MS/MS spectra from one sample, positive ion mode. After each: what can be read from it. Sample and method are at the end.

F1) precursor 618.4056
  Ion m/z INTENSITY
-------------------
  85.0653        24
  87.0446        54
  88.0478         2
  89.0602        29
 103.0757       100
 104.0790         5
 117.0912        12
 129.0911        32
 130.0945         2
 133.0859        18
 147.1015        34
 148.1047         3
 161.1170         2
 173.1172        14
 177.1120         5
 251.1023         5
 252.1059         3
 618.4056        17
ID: [M+NH4]+ of C28H56O13; best candidate, uncertain: C=CCOCCOCCOCCOCCOCCOCCOCCOCCOCCOCCOCCOCCOC. Likely class: Organooxygen compounds. Confidence 0.58. It comes off at 3.6 min.
Candidates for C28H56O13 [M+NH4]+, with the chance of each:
- C=CCOCCOCCOCCOCCOCCOCCOCCOCCOCCOCCOCCOCCOC: 0.58
- COCCOCCOCCOCCOCCOCCOCCOCCOCCOCCOCCOC1CCCCO1: 0.05
- C=COCCCOCCOCCOCCOCCOCCOCCOCCOCCOCCOCCOCCOC: 0.03
- not listed: 0.34
Annotated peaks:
- 85.0653 C5H9O+
- 87.0446 C4H7O2+
- 89.0602 C4H9O2+
- 103.0757 C5H11O2+
- 117.0912 C6H13O2+
- 129.0911 C7H13O2+
- 133.0859 C6H13O3+
- 147.1015 C7H15O3+
- 173.1172 C9H17O3+
- 177.1120 C8H17O4+
- 618.4056 precursor

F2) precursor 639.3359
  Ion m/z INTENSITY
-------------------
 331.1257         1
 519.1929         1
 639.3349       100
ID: Ion C28H56KO13+, likely [M+K]+ of C28H56O13; structure open. This ion alone may not settle the call. Confidence 0.85. It comes off at 3.6 min.
Annotated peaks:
- 331.1257 C11H23O11+
- 639.3349 precursor

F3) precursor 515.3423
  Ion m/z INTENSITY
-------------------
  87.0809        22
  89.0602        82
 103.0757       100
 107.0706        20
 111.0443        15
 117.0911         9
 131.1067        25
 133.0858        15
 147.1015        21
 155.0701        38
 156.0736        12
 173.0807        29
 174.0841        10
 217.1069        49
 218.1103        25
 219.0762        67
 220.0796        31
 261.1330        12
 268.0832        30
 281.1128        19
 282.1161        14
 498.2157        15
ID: Best ion formula, uncertain: C24H51O11+. Confidence 0.54. It comes off at 3.7 min.
Candidates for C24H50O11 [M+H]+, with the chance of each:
- COCCOCCOCCOCCOCCOCCOCCOCCOCCOCCOC(C)C: 0.41
- not listed: 0.59
Annotated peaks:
- 87.0809 C5H11O+
- 89.0602 C4H9O2+
- 103.0757 C5H11O2+
- 107.0706 C4H11O3+
- 111.0443 C6H7O2+
- 117.0911 C6H13O2+
- 131.1067 C7H15O2+
- 133.0858 C6H13O3+
- 147.1015 C7H15O3+
- 217.1069 C10H17O5+
- 218.1103 C17H14+•
- 261.1330 C12H21O6+

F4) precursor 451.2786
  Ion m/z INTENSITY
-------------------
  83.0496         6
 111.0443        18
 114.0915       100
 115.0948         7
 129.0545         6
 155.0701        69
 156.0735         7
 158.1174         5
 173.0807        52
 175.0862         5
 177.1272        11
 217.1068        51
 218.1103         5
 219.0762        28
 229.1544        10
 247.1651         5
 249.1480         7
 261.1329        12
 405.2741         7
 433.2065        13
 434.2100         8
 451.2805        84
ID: Ion C24H39N2O6+, likely [M+H]+ of C24H38N2O6; structure open. Confidence 0.87. It comes off at 3.7 min.
Annotated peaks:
- 83.0496 C5H7O+
- 111.0443 C6H7O2+
- 114.0915 C6H12NO+
- 129.0545 C6H9O3+
- 158.1174 C8H16NO2+
- 177.1272 C12H17O+
- 217.1068 C10H17O5+
- 219.0762 C11H11N2O3+
- 229.1544 C11H21N2O3+
- 247.1651 C11H23N2O4+
- 249.1480 C15H21O3+
- 261.1329 C12H21O6+
- 405.2741 C23H37N2O4+ (loss of CH2O2)
- 451.2805 precursor

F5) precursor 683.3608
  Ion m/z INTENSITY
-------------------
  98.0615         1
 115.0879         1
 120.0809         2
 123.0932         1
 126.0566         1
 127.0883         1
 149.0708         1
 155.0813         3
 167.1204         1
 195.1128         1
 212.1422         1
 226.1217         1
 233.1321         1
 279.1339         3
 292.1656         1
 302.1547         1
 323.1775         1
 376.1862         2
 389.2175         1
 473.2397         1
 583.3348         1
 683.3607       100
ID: Fragments with one fitting formula: 120.0809 C8H10N+. Often a marker: 120.0809 (phenylalanine immonium); isomers are possible. It comes off at 3.7 min.

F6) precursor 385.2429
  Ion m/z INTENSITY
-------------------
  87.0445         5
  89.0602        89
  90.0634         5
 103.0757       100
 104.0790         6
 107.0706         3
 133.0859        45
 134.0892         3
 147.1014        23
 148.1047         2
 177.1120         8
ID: [M+H]+ of C17H36O9; best candidate, uncertain: COCCOCCOCCOCCOCCOCCOCCOCCO. Likely class: Organooxygen compounds. Confidence 0.53. It comes off at 3.7 min.
Candidates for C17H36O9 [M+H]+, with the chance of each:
- COCCOCCOCCOCCOCCOCCOCCOCCO: 0.53
- not listed: 0.47
Annotated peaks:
- 87.0445 C4H7O2+
- 89.0602 C4H9O2+
- 103.0757 C5H11O2+
- 133.0859 C6H13O3+
- 147.1014 C7H15O3+
- 177.1120 C8H17O4+

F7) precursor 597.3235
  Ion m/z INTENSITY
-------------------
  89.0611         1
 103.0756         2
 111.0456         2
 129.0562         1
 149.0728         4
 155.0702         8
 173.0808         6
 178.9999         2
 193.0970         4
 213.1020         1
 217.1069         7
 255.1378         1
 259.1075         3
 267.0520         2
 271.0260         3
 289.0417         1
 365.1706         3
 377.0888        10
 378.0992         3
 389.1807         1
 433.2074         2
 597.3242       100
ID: Best ion formula, uncertain: C26H54KO12+. This ion alone may not settle the call. It comes off at 3.7 min.

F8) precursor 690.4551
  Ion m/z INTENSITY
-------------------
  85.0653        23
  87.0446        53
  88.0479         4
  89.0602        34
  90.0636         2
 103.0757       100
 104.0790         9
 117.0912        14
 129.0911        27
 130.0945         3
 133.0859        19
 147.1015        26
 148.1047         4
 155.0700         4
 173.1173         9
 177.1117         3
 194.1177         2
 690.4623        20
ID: Fragments with one fitting formula: 89.0602 C4H9O2+, 87.0446 C4H7O2+, 85.0653 C5H9O+. Often a marker: 89.0602 (polyethylene glycol unit); isomers are possible. Formula candidates: C39H64NO9+ (score 0.14, explains 81%). It comes off at 3.7 min.

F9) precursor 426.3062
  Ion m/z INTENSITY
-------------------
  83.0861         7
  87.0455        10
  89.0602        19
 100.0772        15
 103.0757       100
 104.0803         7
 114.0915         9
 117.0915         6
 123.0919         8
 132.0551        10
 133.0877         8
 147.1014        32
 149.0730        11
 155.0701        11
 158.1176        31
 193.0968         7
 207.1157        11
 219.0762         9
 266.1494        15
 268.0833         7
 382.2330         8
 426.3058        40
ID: Best ion formula, uncertain: C20H44NO8+. Confidence 0.68. It comes off at 3.8 min.
Annotated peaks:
- 83.0861 C6H11+
- 89.0602 C4H9O2+
- 103.0757 C5H11O2+
- 114.0915 C6H12NO+
- 117.0915 C6H13O2+
- 147.1014 C7H15O3+
- 158.1176 C8H16NO2+
- 426.3058 precursor

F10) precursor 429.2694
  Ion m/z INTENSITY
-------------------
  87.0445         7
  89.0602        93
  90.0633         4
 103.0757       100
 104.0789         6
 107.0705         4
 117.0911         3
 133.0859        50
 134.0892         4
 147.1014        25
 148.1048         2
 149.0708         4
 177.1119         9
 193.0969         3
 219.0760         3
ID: Likely nonaethylene glycol monomethyl ether, COCCOCCOCCOCCOCCOCCOCCOCCOCCO (C19H40O10, [M+H]+). Likely class: Organooxygen compounds. Confidence 0.76. It comes off at 3.8 min.
Candidates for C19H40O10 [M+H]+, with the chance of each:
- nonaethylene glycol monomethyl ether, COCCOCCOCCOCCOCCOCCOCCOCCOCCO: 0.76
- not listed: 0.24
Annotated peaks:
- 87.0445 C4H7O2+
- 89.0602 C4H9O2+
- 103.0757 C5H11O2+ from *CCOCCOC
- 133.0859 C6H13O3+
- 147.1014 C7H15O3+ from *CCOCCOCCOC
- 177.1119 C8H17O4+

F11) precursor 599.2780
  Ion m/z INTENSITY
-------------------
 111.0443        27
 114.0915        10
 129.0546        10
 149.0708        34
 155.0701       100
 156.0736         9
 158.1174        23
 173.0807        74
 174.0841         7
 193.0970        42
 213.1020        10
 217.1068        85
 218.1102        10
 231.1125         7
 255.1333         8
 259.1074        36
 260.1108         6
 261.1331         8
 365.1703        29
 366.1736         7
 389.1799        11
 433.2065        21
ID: Formula candidates: C23H43N4O14+ (score 0.15, explains 94%); C32H43N2O7S+ (score 0.12, explains 94%); C35H39N2O7+ (score 0.08, explains 94%). It comes off at 3.8 min.

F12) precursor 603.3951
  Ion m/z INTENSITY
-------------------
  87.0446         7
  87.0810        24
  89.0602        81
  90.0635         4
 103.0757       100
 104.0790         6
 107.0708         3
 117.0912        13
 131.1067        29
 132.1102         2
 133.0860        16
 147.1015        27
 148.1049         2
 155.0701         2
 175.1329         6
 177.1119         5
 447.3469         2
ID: Best ion formula, uncertain: C28H59O13+. Likely class: Organooxygen compounds. Confidence 0.79. It comes off at 3.8 min.
Annotated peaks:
- 87.0446 C4H7O2+
- 87.0810 C5H11O+
- 89.0602 C4H9O2+
- 103.0757 C5H11O2+
- 117.0912 C6H13O2+
- 131.1067 C7H15O2+
- 133.0860 C6H13O3+
- 147.1015 C7H15O3+
- 175.1329 C9H19O3+
- 177.1119 C8H17O4+

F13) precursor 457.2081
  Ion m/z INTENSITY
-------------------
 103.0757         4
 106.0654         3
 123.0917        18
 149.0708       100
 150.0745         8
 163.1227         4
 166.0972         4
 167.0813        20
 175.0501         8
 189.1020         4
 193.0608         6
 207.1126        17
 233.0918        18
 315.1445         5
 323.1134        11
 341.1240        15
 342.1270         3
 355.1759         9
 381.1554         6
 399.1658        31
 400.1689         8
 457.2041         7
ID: Fragments with one fitting formula: 123.0917 C7H11N2+. Formula candidates: C23H29N4O6+ (score 0.17, explains 93%). It comes off at 3.8 min.

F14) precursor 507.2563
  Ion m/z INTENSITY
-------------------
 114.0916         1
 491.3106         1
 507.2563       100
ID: The ion is C22H44KO10+. This ion alone may not settle the call. It comes off at 3.8 min.

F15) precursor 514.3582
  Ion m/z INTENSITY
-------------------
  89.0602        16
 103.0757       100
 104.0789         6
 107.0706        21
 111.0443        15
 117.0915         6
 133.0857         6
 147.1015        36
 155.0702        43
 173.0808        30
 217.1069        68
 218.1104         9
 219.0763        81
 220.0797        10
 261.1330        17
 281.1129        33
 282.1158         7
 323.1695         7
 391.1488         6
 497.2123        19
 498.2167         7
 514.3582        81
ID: Fragments with one fitting formula: 107.0706 C4H11O3+, 89.0602 C4H9O2+. Often a marker: 89.0602 (polyethylene glycol unit); isomers are possible. It comes off at 3.8 min.

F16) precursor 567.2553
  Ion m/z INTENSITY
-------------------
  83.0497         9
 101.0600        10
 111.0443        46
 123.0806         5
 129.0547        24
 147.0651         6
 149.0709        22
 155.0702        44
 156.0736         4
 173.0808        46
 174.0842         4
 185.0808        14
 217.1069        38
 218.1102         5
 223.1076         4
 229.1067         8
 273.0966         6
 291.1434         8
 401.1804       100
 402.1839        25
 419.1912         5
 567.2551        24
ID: Fragments with one fitting formula: 83.0497 C5H7O+. Formula candidates: C27H39N2O11+ (score 0.34, explains 95%). It comes off at 3.8 min.

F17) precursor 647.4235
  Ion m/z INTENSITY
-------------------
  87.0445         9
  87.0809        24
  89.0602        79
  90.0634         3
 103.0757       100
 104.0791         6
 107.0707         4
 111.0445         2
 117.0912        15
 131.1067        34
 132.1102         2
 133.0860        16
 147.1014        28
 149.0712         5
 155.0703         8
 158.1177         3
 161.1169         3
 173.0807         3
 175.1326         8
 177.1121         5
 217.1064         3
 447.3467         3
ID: Best ion formula, uncertain: C30H63O14+. Confidence 0.55. It comes off at 3.8 min.
Candidates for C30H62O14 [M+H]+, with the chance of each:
- CCCOCCOCCOCCOCCOCCOCCOCCOCCOCCOCCOCCOCCOCCOC: 0.08
- COCCOCCOCCOCCOCCOCCOCCOCCOCCOCCOCCOCCOCCOC(C)C (in silico): 0.04
- not listed: 0.88
Annotated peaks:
- 87.0445 C4H7O2+
- 87.0809 C5H11O+
- 89.0602 C4H9O2+
- 103.0757 C5H11O2+
- 117.0912 C6H13O2+
- 131.1067 C7H15O2+
- 133.0860 C6H13O3+
- 147.1014 C7H15O3+
- 175.1326 C9H19O3+
- 177.1121 C8H17O4+

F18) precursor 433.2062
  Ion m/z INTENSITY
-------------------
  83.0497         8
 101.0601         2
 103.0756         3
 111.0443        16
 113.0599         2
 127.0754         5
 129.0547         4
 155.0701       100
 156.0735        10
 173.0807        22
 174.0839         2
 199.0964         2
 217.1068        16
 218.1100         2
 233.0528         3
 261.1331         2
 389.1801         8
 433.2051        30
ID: [M+H]+ of C20H32O10; best candidate, uncertain: 1,4,7,14,17,20-hexaoxacyclohexacosane-8,13,21,26-tetrone, O=C1CCCCC(=O)OCCOCCOC(=O)CCCCC(=O)OCCOCCO1. Likely class: Carboxylic acids and derivatives. Confidence 0.67. It comes off at 3.8 min.
Candidates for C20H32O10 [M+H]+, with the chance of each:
- 1,4,7,14,17,20-hexaoxacyclohexacosane-8,13,21,26-tetrone, O=C1CCCCC(=O)OCCOCCOC(=O)CCCCC(=O)OCCOCCO1: 0.67
- not listed: 0.33
Annotated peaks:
- 83.0497 C5H7O+
- 111.0443 C6H7O2+
- 127.0754 C7H11O2+
- 129.0547 C6H9O3+
- 217.1068 C10H17O5+
- 389.1801 C18H29O9+ (loss of C2H4O)
- 433.2051 precursor

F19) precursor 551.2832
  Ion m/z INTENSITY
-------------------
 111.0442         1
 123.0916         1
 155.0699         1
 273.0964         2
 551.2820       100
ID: Ion C24H48KO11+, likely [M+K]+ of C24H48O11; structure open. This ion alone may not settle the call. Confidence 0.87. It comes off at 3.9 min.
Annotated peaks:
- 111.0442 C6H7O2+
- 273.0964 C12H17O7+
- 551.2820 precursor

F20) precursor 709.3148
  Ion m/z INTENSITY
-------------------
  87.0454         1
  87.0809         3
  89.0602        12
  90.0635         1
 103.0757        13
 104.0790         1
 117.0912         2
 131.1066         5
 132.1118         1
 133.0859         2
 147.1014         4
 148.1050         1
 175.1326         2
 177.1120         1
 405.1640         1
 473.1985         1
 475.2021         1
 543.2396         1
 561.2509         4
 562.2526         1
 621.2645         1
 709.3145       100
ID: Best ion formula, uncertain: C32H50N2NaO14+. This ion alone may not settle the call. Confidence 0.83. It comes off at 3.9 min.
Annotated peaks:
- 87.0809 C5H11O+
- 89.0602 C4H9O2+
- 103.0757 C5H11O2+
- 117.0912 C6H13O2+
- 131.1066 C7H15O2+
- 133.0859 C6H13O3+
- 147.1014 C7H15O3+
- 175.1326 C9H19O3+
- 177.1120 C8H17O4+
- 475.2021 C18H35O14+
- 709.3145 precursor

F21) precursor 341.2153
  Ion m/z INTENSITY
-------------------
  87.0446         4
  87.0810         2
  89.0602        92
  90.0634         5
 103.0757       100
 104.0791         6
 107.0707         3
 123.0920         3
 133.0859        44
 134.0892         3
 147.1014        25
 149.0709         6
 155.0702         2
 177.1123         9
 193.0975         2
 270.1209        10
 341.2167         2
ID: [M+H]+ of C15H32O8; a weak lead is COCCOCCOCCOCCOCCOCCOCCO or something close to it. Likely class: Organooxygen compounds. Confidence 0.52. It comes off at 3.9 min.
Candidates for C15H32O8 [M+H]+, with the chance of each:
- COCCOCCOCCOCCOCCOCCOCCO: 0.50
- not listed: 0.50
Annotated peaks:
- 89.0602 C4H9O2+
- 103.0757 C5H11O2+
- 133.0859 C6H13O3+
- 147.1014 C7H15O3+
- 177.1123 C8H17O4+
- 341.2167 precursor

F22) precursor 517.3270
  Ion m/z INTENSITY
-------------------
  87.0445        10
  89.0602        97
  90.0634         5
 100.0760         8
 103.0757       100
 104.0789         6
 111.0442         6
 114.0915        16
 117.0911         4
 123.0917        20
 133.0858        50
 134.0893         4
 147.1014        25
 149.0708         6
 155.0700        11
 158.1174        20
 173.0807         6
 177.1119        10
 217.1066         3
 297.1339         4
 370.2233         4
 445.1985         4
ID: Fragments with one fitting formula: 123.0917 C7H11N2+, 89.0602 C4H9O2+, 87.0445 C4H7O2+. Often a marker: 89.0602 (polyethylene glycol unit); isomers are possible. Formula candidates: C29H45N2O6+ (score 0.23, explains 92%). It comes off at 3.9 min.

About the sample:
Sample origin: Homo sapiens
Acquired on: Q Exactive
Study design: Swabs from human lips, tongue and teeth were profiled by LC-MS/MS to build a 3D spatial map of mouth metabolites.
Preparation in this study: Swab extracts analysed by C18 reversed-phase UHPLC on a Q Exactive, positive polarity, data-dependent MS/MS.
Material: mouth swab
Method: C18 RP-UHPLC, Q Exactive, positive mode
Project: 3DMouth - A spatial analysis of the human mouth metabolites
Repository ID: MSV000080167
